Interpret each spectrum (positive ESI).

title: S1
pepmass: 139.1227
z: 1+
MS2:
* 42.0338:35 (C2H4N+ (C6H11N lost))
* 70.0651:51 (C4H8N+ (C4H7N lost))
* 92.1102:182
* 97.0764:42 (C5H9N2+ (C3H6 lost))
* 98.0966:104 (C6H12N+ (C2H3N lost))
* 111.0920:84 (C6H11N2+ (C2H4 lost))
* 139.1228:1000 (precursor)
Ion formula C8H15N2+; adduct and structure open. (p = 1.00). RT 8.3 min. Energy setting: 50.

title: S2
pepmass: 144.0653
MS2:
* 49.9513:173
* 54.9394:183
* 58.0653:266 (C3H8N+ (C3H2O3 lost))
* 72.0807:332 (C4H10N+ (C2O3 lost))
* 98.0604:318 (C5H8NO+ (CH2O2 lost))
* 104.9766:208
* 144.0654:1000 (precursor)
Ion C6H10NO3+, likely [M+H]+ of C6H9NO3; structure open. Likely class: Azolidines. (p = 0.76) The spectrum may be mixed. RT 8.3 min. Energy setting: 50.
Candidates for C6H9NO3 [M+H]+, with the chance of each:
  Trimethadione, CN1C(=O)OC(C)(C)C1=O 0.49
  4-ethyl-1,3-oxazinane-2,5-dione, CCC1NC(=O)OCC1=O 0.03
  none of these 0.48

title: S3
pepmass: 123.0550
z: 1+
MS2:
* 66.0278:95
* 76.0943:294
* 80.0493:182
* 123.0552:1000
Best ion formula, uncertain: C6H7N2O+. RT 8.4 min. Energy setting: 50.

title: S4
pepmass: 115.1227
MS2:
* 55.0542:202 (C4H7+ (C2H8N2 lost))
* 70.0652:189 (C4H8N+ (C2H7N lost))
* 72.0806:1000 (C4H10N+ (C2H5N lost))
* 75.9475:125
* 115.1229:188 (precursor)
Ion C6H15N2+, likely [M+H]+ of C6H14N2; structure open. (p = 0.73). RT 8.4 min. Energy setting: 50.
Candidates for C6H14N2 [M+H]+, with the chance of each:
  2,4,5-trimethylimidazolidine, CC1NC(C)C(C)N1 0.05
  2-methyl-1,3-diazepane, CC1NCCCCN1 0.04
  N'-ethenylbutane-1,4-diamine, C=CNCCCCN 0.04
  2-(aziridin-1-yl)-2-methylpropan-1-amine, CC(C)(CN)N1CC1 0.03
  none of these 0.84

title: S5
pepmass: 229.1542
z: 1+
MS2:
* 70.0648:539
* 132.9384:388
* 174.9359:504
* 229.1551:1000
Best ion formula, uncertain: C11H21N2O3+. RT 8.4 min. Energy setting: 50.

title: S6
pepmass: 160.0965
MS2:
* 71.0431:102
* 100.0752:672 (C5H10NO+ (C2H4O2 lost))
* 114.0911:130 (C6H12NO+ (CH2O2 lost))
* 160.0969:1000 (precursor)
Ion C7H14NO3+, likely [M+H]+ of C7H13NO3; structure open. (p = 0.83). RT 8.4 min. Energy setting: 50.
Candidates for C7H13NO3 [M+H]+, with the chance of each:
  C2:0 N-Acyl 5-aminovaleric acid, CC(=O)NCCCCC(=O)O 0.34
  none of these 0.66

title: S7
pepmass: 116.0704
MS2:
* 70.0651:1000 (C4H8N+ (CH2O2 lost))
* 72.0807:81 (C4H10N+ (CO2 lost))
* 98.0964:70
* 107.8646:38
* 116.0699:245 (precursor)
Ion C5H10NO2+, likely [M+H]+ of C5H9NO2; structure open. Likely class: Carboxylic acids and derivatives. (p = 0.83). RT 8.4 min. Energy setting: 50.
Candidates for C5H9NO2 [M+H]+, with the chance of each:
  Proline, O=C(O)C1CCCN1 0.37
  Allylglycine, C=CCC(N)C(=O)O 0.04
  none of these 0.59

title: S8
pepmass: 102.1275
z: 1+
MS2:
* 46.0651:53 (C2H8N+ (C4H8 lost))
* 58.0651:68 (C3H8N+ (C3H8 lost))
* 74.0966:113 (C4H12N+ (C2H4 lost))
* 102.1275:1000 (precursor)
[M+H]+ of C6H15N, probably Triethylamine, CCN(CC)CC. Likely class: Organonitrogen compounds. (p = 0.71). RT 8.4 min. Energy setting: 50.
Candidates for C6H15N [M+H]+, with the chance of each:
  Triethylamine, CCN(CC)CC 0.71
  none of these 0.29

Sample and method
Sample origin: Homo sapiens (uninfected)
Instrument: Thermo Orbitrap Exploris 240
This injection: dose: 41 µM; material: red blood cells; health: uninfected; time: 8 h; chromatography: HILIC; Atlantis Premier BEH Z-HILIC (100 x 2.1mm, 1.7um)
Dataset: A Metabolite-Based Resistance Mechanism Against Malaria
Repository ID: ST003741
